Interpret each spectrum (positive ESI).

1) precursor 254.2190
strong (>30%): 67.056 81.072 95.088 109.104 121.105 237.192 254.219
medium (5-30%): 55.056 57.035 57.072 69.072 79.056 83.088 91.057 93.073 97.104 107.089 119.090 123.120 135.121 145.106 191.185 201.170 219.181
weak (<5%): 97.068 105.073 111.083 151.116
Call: Losses from the precursor: NH3 to 237.192, H2O + NH3 to 219.181. Retention time: 386 s.

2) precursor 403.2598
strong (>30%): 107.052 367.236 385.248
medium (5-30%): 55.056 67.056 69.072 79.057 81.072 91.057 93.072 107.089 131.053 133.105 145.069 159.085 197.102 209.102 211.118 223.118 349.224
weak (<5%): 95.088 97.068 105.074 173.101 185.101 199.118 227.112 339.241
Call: Tentative composition C23H35N2O4+. Retention time: 412 s.

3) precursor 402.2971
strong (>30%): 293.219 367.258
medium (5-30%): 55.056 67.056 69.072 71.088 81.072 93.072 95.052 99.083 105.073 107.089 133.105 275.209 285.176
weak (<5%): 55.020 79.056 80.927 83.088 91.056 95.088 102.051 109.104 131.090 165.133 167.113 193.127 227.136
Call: Tentative composition C23H41NNaO3+. Another ion of the same compound would help confirm this. Some main peaks are unassigned, so the spectrum may be mixed. Retention time: 415 s.

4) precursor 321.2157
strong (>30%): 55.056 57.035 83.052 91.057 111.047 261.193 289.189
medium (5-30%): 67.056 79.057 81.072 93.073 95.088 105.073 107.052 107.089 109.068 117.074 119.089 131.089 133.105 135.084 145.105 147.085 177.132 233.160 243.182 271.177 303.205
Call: Losses from the precursor: H2O to 303.205, CH4O to 289.189. Retention time: 437 s.

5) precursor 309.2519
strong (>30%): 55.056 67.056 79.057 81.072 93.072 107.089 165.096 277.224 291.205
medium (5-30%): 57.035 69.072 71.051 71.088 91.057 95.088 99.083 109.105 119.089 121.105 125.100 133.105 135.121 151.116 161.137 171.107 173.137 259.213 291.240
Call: Losses from the precursor: H2O to 291.240, CH4O to 277.224. Retention time: 440 s.

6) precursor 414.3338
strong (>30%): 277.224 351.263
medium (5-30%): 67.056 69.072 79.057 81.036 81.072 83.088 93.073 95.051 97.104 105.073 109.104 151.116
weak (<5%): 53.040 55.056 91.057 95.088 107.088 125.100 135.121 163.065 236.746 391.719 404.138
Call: Tentative composition C25H45NNaO2+. Another ion of the same compound would help confirm this. Retention time: 443 s.

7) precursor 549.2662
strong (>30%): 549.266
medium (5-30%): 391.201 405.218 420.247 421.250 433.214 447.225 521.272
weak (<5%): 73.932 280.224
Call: Losses from the precursor: CO to 521.272. Candidate ion formulas, none certain: C27H42N4O4PS+ (score 0.31, explains 93%). Retention time: 497 s.

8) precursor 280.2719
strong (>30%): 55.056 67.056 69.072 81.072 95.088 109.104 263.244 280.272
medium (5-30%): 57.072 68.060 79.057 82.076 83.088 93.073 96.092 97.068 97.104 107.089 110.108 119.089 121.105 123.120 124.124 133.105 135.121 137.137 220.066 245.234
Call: Losses from the precursor: NH3 to 263.244, H2O + NH3 to 245.234. Retention time: 507 s.

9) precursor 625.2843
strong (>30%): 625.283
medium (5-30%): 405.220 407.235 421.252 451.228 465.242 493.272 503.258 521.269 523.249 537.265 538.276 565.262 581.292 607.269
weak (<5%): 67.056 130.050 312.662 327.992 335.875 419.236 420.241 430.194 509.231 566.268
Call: Losses from the precursor: CO2 to 581.292, C2H4O2 to 565.262. By mass alone: 130.050 C5H8NO3+. Retention time: 517 s.

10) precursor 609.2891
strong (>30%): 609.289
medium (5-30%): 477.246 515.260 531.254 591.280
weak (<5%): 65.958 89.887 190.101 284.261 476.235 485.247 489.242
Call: Losses from the precursor: H2O to 591.280, C5H8O4 to 477.246. Retention time: 524 s.

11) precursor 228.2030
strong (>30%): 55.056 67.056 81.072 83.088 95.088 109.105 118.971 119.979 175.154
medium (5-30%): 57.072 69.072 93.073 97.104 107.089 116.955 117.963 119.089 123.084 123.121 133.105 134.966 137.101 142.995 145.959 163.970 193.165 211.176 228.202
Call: Losses from the precursor: NH3 to 211.176, H2O + NH3 to 193.165. Retention time: 535 s.

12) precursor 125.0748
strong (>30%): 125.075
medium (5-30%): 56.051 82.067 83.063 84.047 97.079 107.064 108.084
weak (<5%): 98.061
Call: Losses from the precursor: H2O to 107.064, CO to 97.079. Retention time: 587 s.

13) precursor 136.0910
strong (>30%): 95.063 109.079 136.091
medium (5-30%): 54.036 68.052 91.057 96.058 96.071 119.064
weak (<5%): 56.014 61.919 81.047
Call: Losses from the precursor: NH3 to 119.064, HCN to 109.079. Retention time: 591 s.

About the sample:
Sample origin: Mus musculus
Mass spectrometer: Q Exactive
Data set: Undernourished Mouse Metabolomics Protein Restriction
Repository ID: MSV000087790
